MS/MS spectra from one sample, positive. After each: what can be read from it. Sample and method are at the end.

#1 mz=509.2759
509.2755 999 C28H37N4O5+ (precursor)
129.1385 431 C7H17N2+
112.1120 365 C7H14N+
364.1173 251 C21H18NO5+
155.1178 190 C8H15N2O+
435.1911 130 C25H27N2O5+
281.0802 113 C17H13O4+
98.0964 103 C6H12N+
84.0809 100 C5H10N+
229.2023 86 C11H25N4O+
492.2490 79 C28H34N3O5+
307.0587 70
365.1203 70
267.0648 56 C16H11O4+
214.1915 52 C11H24N3O+
100.0756 49 C5H10NO+
436.1942 46
212.1757 42 C11H22N3O+
130.1421 38
113.1154 30
493.2514 30
282.0832 27
Which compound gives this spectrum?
Likely formula C28H36N4O5 ([M+H]+, ion C28H37N4O5+). Confidence 0.81. tR 1.9 min.

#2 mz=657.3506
147.0441 999 C9H7O2+
657.3503 747 C34H49N4O9+ (precursor)
204.1021 265 C12H14NO2+
129.1388 187 C7H17N2+
166.0498 182 C8H8NO3+
112.1131 143
275.1800 132 C21H23+
537.3018 99
148.0495 95
226.0741 93
203.1203 87
84.0815 83 C5H10N+
522.2901 82
98.0970 46 C6H12N+
194.0460 41
538.3028 41
437.2337 39
205.1065 37
119.0508 36
138.0558 34
155.1196 34
266.0945 29
Best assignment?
Ion formula probably C34H49N4O9+. Confidence 0.74. tR 1.9 min.
Candidates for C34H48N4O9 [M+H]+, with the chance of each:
- O=C1CC(c2ccc(O)cc2)NCCCNCCCCN(C(=O)C=Cc2ccc(OC3OC(CO)C(O)C(O)C3O)cc2)CCCN1 (in silico) (0.11)
- O=C1CC(c2ccc(OC3OC(CO)C(O)C(O)C3O)cc2)NCCCNCCCCN(C(=O)C=Cc2ccc(O)cc2)CCCN1 (in silico) (0.03)
- other (0.86)

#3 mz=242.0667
224.0554 999 C10H10NO5+
196.0604 478 C9H10NO4+
209.0319 434 C9H7NO5+•
166.0499 203 C8H8NO3+
225.0588 142
194.0084 133
138.0549 75 C7H8NO2+
181.0367 73
153.0419 63
197.0639 60
210.0354 56
158.9965 44
98.9754 43
194.0447 36
168.0655 34
177.0069 31
124.0391 30
116.9859 29
242.0658 29 C10H12NO6+ (precursor)
167.0534 22
153.0547 19
140.0342 17
Identity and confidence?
Ion formula probably C10H12NO6+. Confidence 0.68. tR 1.8 min.
Candidates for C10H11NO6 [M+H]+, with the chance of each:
- 2,4-Dihydroxy-7,8-dimethoxy-2H-1,4-benzoxazin-3(4H)-one, COc1ccc2c(c1OC)OC(O)C(=O)N2O (0.26)
- 6-amino-4,7-dimethoxy-1,3-benzodioxole-5-carboxylic acid, COc1c(N)c(C(=O)O)c(OC)c2c1OCO2 (0.09)
- 2,4-Dihydroxy-6,7-dimethoxy-2H-1,4-benzoxazin-3(4H)-one, COc1cc2c(cc1OC)N(O)C(=O)C(O)O2 (0.03)
- other (0.62)

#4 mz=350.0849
350.0847 999 C14H17NNaO8+ (precursor)
220.1194 172
188.0318 130 C8H7NNaO3+
185.0419 92 C6H10NaO5+
136.0618 69
129.1384 65
112.1120 57 C7H14N+
204.1021 45 C12H14NO2+
129.0913 34 C7H13O2+
177.0543 31 C10H9O3+
275.1756 30
163.0413 27
147.0459 26
84.0816 25 C5H10N+
155.1196 18
100.0768 18
153.0927 16
169.1353 16
98.0973 15 C6H12N+
130.0510 8
130.1427 8
189.0372 8
Identity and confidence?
Likely formula C14H17NO8 ([M+Na]+, ion C14H17NNaO8+). A better scan would help confirm this. Confidence 0.90. tR 1.7 min.

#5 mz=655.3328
655.3331 999 C34H47N4O9+ (precursor)
265.0854 602 C17H13O3+
147.0440 378 C9H7O2+
155.1178 238 C8H15N2O+
493.2809 194 C28H37N4O4+
119.0491 146 C8H7O+
266.0889 135
112.1120 130 C7H14N+
129.1385 119 C7H17N2+
229.2023 105 C11H25N4O+
204.1017 103 C12H14NO2+
464.2545 98 C27H34N3O4+
120.0571 96 C8H8O+•
251.0701 87 C16H11O3+
494.2841 77
98.0964 68 C6H12N+
100.0757 64 C5H10NO+
163.0411 59
84.0809 52 C5H10N+
322.1434 50 C20H20NO3+
275.1745 50 C16H23N2O2+
121.0283 50 C7H5O2+
What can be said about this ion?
Likely formula C34H46N4O9 ([M+H]+, ion C34H47N4O9+). Confidence 0.77. tR 1.7 min.

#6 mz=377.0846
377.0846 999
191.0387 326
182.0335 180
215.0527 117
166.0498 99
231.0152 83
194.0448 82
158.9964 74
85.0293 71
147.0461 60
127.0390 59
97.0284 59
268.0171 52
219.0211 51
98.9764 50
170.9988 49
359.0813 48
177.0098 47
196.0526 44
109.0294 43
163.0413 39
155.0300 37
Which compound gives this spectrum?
The ion is C16H18NaO9+. A better scan would help confirm this. tR 1.8 min.

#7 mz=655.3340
265.0855 999 C17H13O3+
655.3336 484 C34H47N4O9+ (precursor)
462.2380 388 C27H32N3O4+
84.0808 210 C5H10N+
155.1178 194 C8H15N2O+
153.1022 189 C8H13N2O+
448.2228 188 C26H30N3O4+
266.0886 183
535.2913 172
119.0489 170 C8H7O+
517.2798 156
493.2804 153 C28H37N4O4+
98.0964 152 C6H12N+
198.1596 149 C10H20N3O+
184.1443 148 C9H18N3O+
463.2416 140
120.0574 130 C8H8O+•
619.3117 124 C34H43N4O7+
419.1966 92 C25H27N2O4+
223.0601 88 C11H11O5+
637.3177 70
620.3177 65
Identity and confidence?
Ion formula probably C34H47N4O9+. Confidence 0.56. tR 2.2 min.

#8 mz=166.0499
166.0498 999 C8H8NO3+ (precursor)
120.0443 585 C7H6NO+
148.0392 492 C8H6NO2+
84.9597 286
110.0600 62 C6H8NO+
102.9702 59
149.0428 56
121.0477 52
95.0491 50 C6H7O+
123.0439 37 C7H7O2+
122.0599 33 C7H8NO+
151.0263 30
138.0548 28 C7H8NO2+
120.9808 23
143.9967 17
147.0439 9
111.0440 8
81.0529 8
125.9861 8
141.0545 7
80.0496 6
What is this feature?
Ion formula probably C8H8NO3+. Confidence 0.81. tR 1.7 min.
Candidates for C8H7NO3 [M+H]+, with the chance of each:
- Coixol, COc1ccc2nc(O)oc2c1 (0.18)
- other (0.82)

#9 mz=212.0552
166.0498 999 C8H8NO3+
194.0446 708 C9H8NO4+
110.0600 339 C6H8NO+
95.0491 191 C6H7O+
138.0548 144 C7H8NO2+
123.0439 133 C7H7O2+
167.0532 118
122.0599 112 C7H8NO+
195.0481 92
151.0263 69
149.0471 53
95.0365 25
111.0633 24
141.0545 21
107.0366 15
96.0524 15
165.0419 14
139.0578 13
124.0471 12
Best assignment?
[M+H]+ of C9H9NO5, probably DIMBOA, COc1ccc2c(c1)OC(O)C(=O)N2O. Likely class: Benzoxazines. Confidence 0.80. tR 2.1 min.
Candidates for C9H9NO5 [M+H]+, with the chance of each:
- DIMBOA, COc1ccc2c(c1)OC(O)C(=O)N2O (0.80)
- other (0.20)

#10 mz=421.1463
224.0554 999 C10H10NO5+
196.0603 678 C9H10NO4+
181.0368 155 C8H7NO4+•
242.0657 148 C10H12NO6+
225.0592 137
153.0544 78 C8H9O3+
197.0637 78
137.0471 75
166.0498 58 C8H8NO3+
85.0285 31
168.0653 25
164.0341 24
123.0440 23
138.0552 22
179.0574 21
124.0392 19
125.0596 17
243.0692 17
194.0446 16
182.0407 15
127.0387 14
97.0283 13
Annotation?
Likely COc1ccc2c(c1OC)OC(OC1OC(CO)C(O)C(O)C1O)C(=O)N2O or a close isomer (C16H21NO11, [M+NH4]+). Likely class: Organooxygen compounds. Confidence 0.72. tR 2.1 min.
Candidates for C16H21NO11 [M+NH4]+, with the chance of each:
- COc1ccc2c(c1OC)OC(OC1OC(CO)C(O)C(O)C1O)C(=O)N2O (0.72)
- other (0.28)

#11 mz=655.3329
265.0854 999 C17H13O3+
655.3331 631 C34H47N4O9+ (precursor)
462.2380 351 C27H32N3O4+
155.1178 235 C8H15N2O+
84.0808 231 C5H10N+
448.2225 212 C26H30N3O4+
266.0889 205
98.0964 184 C6H12N+
153.1022 182 C8H13N2O+
147.0440 179 C9H7O2+
119.0491 179 C8H7O+
198.1600 177 C10H20N3O+
184.1444 171 C9H18N3O+
380.0955 146 C15H16N4O8+•
493.2811 142 C28H37N4O4+
619.3134 134 C34H43N4O7+
120.0573 127 C8H8O+•
463.2412 115
517.2785 111
535.2908 102
112.1121 80 C7H14N+
449.2263 78
Annotation?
Ion formula probably C34H47N4O9+. Confidence 0.56. tR 1.9 min.

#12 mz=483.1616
258.0757 999 C14H12NO4+
138.0550 957 C7H8NO2+
166.0500 785 C8H8NO3+
290.1016 495 C15H16NO5+
230.0810 450 C13H12NO3+
196.0606 388 C9H10NO4+
259.0804 235
238.0712 235 C11H12NO5+
110.0600 233 C6H8NO+
224.0555 210 C10H10NO5+
331.0921 206 C16H15N2O6+
363.1198 196 C17H19N2O7+
313.0819 195
203.0702 189 C12H11O3+
300.0866 182 C16H14NO5+
276.0853 167 C14H14NO5+
419.1071 167 C19H19N2O9+
194.0477 166
271.0746 148 C19H11O2+
75.0445 144 C3H7O2+
286.0745 142 C18H10N2O2+•
285.0883 142 C15H13N2O4+
Identity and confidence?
Ion formula probably C21H27N2O11+. Confidence 0.62. tR 1.8 min.

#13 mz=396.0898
185.0420 999 C6H10NaO5+
231.0475 399 C7H12NaO7+
203.0525 170 C6H12NaO6+
396.0899 116 C15H19NNaO10+ (precursor)
186.0484 88
379.0876 48
169.0472 48 C6H10NaO4+
232.0546 37
161.0449 31
216.0303 22
231.0268 21
97.0273 21
157.0472 20
204.0568 20
95.0114 19
141.0540 19
188.0340 18
113.0224 18
127.0392 15
96.0193 15
128.0460 15
231.0156 14
What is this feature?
Likely DIMBOA + O-Hex, COc1ccc2c(c1)OC(OC1OC(CO)C(O)C(O)C1O)C(=O)N2O or a close isomer (C15H19NO10, [M+Na]+). Confidence 0.86. tR 2.0 min.
Candidates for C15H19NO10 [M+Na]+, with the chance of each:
- DIMBOA + O-Hex, COc1ccc2c(c1)OC(OC1OC(CO)C(O)C(O)C1O)C(=O)N2O (0.86)
- other (0.14)

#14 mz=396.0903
396.0900 999 C15H19NNaO10+ (precursor)
234.0372 181 C9H9NNaO5+
132.0443 59 C8H6NO+
185.0419 48 C6H10NaO5+
177.0570 39 C13H7N+•
138.0565 20
235.0407 20
163.0411 18
216.0300 14 C11H6NO4+
234.0159 8
185.0283 7 C4H9O8+
110.9908 6
150.0563 6
277.0035 5
What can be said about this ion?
Tentatively DIMBOA + O-Hex, COc1ccc2c(c1)OC(OC1OC(CO)C(O)C(O)C1O)C(=O)N2O or a related isomer (C15H19NO10, [M+Na]+). Confidence 0.68. tR 1.8 min.
Candidates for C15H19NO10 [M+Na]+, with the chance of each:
- DIMBOA + O-Hex, COc1ccc2c(c1)OC(OC1OC(CO)C(O)C(O)C1O)C(=O)N2O (0.68)
- COc1ccc2c(c1)OC(O)C(=O)N2OC1OC(CO)C(O)C(O)C1O (0.04)
- other (0.28)

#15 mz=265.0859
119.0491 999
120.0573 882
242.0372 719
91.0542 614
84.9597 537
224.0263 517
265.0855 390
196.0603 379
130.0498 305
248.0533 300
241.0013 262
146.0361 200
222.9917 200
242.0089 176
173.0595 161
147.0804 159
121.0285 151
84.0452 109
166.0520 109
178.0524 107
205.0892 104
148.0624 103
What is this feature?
The ion is C17H13O3+. A better scan would help confirm this. Some main peaks are unassigned, so the spectrum may be mixed. tR 2.1 min.

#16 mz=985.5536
493.2805 999
494.2834 339
265.0854 136
155.1177 79 C8H15N2O+
229.2021 57 C11H25N4O+
464.2537 54
251.0699 52 C16H11O3+
98.0963 44 C6H12N+
450.2382 38
495.2863 33
214.1912 33
266.0889 26
119.0491 24
100.0756 23
476.2540 23
322.1429 21
112.1119 18
129.1385 17
212.1755 17
419.1959 16
84.0808 15
120.0572 15
Best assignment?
Ion formula probably C56H73N8O8+. Confidence 0.62. tR 2.2 min.

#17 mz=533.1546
196.0426 999 C9H10NO2S+
177.0328 802
210.0219 449 C9H8NO3S+
198.0218 402 C8H8NO3S+
251.0480 329
179.0483 270
299.0688 243 C12H15N2O5S+
130.0498 214 C5H8NO3+
166.0499 208 C8H8NO3+
138.0549 157 C7H8NO2+
231.0432 147
354.0753 143 C14H16N3O6S+
233.0589 135
337.0480 134 C14H13N2O6S+
162.0219 131 C5H8NO3S+
458.1226 130 C18H24N3O9S+
170.0270 123 C7H8NO2S+
197.0459 112
309.0530 98 C13H13N2O5S+
131.0450 98 C4H7N2O3+
426.0960 90 C17H20N3O8S+
252.0319 88
Which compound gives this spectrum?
Likely formula C20H28N4O11S ([M+H]+, ion C20H29N4O11S+). Likely class: Carboxylic acids and derivatives. Confidence 0.81. tR 1.7 min.

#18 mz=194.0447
194.0446 999 C9H8NO4+ (precursor)
166.0498 940 C8H8NO3+
110.0600 626 C6H8NO+
95.0490 245 C6H7O+
149.0471 187 C8H7NO2+•
167.0532 99
122.0599 87 C7H8NO+
151.0263 84
138.0548 82 C7H8NO2+
123.0439 65 C7H7O2+
95.0365 59
111.0632 46
107.0365 29
165.0419 26
120.0444 25
106.0286 21
150.0186 20
96.0524 20
150.0502 18
134.0234 18
177.0419 15
What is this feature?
The ion is C9H8NO4+. Confidence 1.00. tR 2.2 min.
Candidates, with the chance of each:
- DIMBOA, COc1ccc2c(c1)OC(O)C(=O)N2O as [M+H-H2O]+ (0.30)
- COc1ccc2c(c1)N(O)C(=O)C2=O as [M+H]+ (0.05)
- other (0.65)

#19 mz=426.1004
426.1006 999 C16H21NNaO11+ (precursor)
264.0474 314 C10H11NNaO6+
185.0421 82 C6H10NaO5+
163.0391 48 C9H7O3+
265.0506 40
411.0779 30
177.0546 21 C10H9O3+
246.0416 16
166.0526 14
203.0555 12
85.0292 12
145.0297 7
412.0876 6
343.1694 6
249.0263 6
114.0560 5
97.0293 5
127.0400 5
Identity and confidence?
Likely formula C16H21NO11 ([M+Na]+, ion C16H21NNaO11+). Confidence 0.80. tR 1.8 min.
Candidates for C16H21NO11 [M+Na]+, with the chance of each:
- COc1ccc2c(c1OC)OC(OC1OC(CO)C(O)C(O)C1O)C(=O)N2O (0.13)
- other (0.87)

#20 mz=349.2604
349.2596 999 C19H33N4O2+ (precursor)
129.1386 858 C7H17N2+
112.1120 709 C7H14N+
204.1019 442 C12H14NO2+
275.1750 414 C16H23N2O2+
155.1178 360 C8H15N2O+
100.0756 290 C5H10NO+
98.0964 287 C6H12N+
169.1336 275 C9H17N2O+
84.0808 265 C5H10N+
110.0712 160 C5H8N3+
147.0439 156 C9H7O2+
171.1490 156 C9H19N2O+
214.1914 131 C11H24N3O+
84.9597 96
206.1181 95 C12H16NO2+
156.0767 73 C6H10N3O2+
205.1049 73
179.1181 72 C10H15N2O+
130.1437 70
229.2059 64
277.1942 64
Which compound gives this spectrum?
Ion formula probably C19H33N4O2+. May be an in-source fragment. Confidence 0.70. tR 1.8 min.

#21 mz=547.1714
196.0426 999 C9H10NO2S+
138.0549 902 C7H8NO2+
120.0443 566 C7H6NO+
191.0485 366
85.0285 264 C4H5O2+
313.0840 248 C13H17N2O5S+
198.0222 247 C8H8NO3S+
193.0643 240
210.0219 207 C9H8NO3S+
166.0498 205 C8H8NO3+
458.1225 157 C18H24N3O9S+
251.0480 143
231.0473 141 C13H11O2S+
264.0861 136 C13H14NO5+
233.0592 127
197.0461 122
90.0550 120 C3H8NO2+
127.0390 119 C6H7O3+
144.0674 115 C9H8N2+•
176.0398 107 C9H8N2S+•
162.0573 102
109.0298 89
What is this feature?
Ion formula probably C21H31N4O11S+. Confidence 0.63. tR 1.9 min.

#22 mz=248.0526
248.0527 999 C10H11NNaO5+ (precursor)
160.0369 408 C7H7NNaO2+
147.0441 182 C9H7O2+
187.0239 109 C8H6NNaO3+•
216.0268 66 C9H7NNaO4+
188.0315 57 C8H7NNaO3+
85.0285 48 C4H5O2+
112.1120 47
127.0389 43 C6H7O3+
119.0503 37
161.0425 36
129.1387 34
124.0871 32
97.0284 31 C5H5O2+
83.0104 30 C2H4NaO2+
107.0503 29
109.0295 25
164.0189 24
206.1204 22
81.0343 22 C5H5O+
99.0451 19
105.0193 19
Which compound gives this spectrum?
Likely formula C10H11NO5 ([M+Na]+, ion C10H11NNaO5+). This ion alone may not settle the call. Confidence 0.89. tR 1.9 min.

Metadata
Source: Zea mays
Acquired on: Q-Exactive
Preparation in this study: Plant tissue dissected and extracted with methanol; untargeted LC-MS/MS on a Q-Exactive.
Treatment: untreated control
Extract: methanol
Material: corn plant tissue
Project: Corn-Bacillus Interaction V
Accession: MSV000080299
